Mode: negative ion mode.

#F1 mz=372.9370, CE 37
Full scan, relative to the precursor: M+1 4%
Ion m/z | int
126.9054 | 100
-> Reads as inorganic or metal-containing ion. Estimated probability 0.65. RT 54.6 min.

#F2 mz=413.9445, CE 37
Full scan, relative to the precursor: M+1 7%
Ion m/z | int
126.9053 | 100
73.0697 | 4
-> Reads as inorganic or metal-containing ion. Estimated probability 0.65. RT 54.5 min.

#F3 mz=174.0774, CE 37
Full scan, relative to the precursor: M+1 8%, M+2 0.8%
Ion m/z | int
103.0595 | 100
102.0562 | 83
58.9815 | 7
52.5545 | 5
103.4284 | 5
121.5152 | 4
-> C7H12NO4-; most likely C7H13NO4 as [M-H]-. No structure assigned. Much of the strong signal is not assigned to this ion. RT 54.5 min.

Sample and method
Organism: Mus musculus
Acquired on: Thermo Q Exactive Plus Orbitrap
Sample: material: primary hepatocytes; genotype: GLS2 knockout; treatment: 5 mM glutamine resupply after glutamine-free medium; time: 60 min after glutamine; chromatography: Other; HILICpak VT50 2D column (150 mm x 2.0 mm, 5 µm particle size, Shodex, Japan)
Title: GLS2KO vs WT mouse hepatocytes
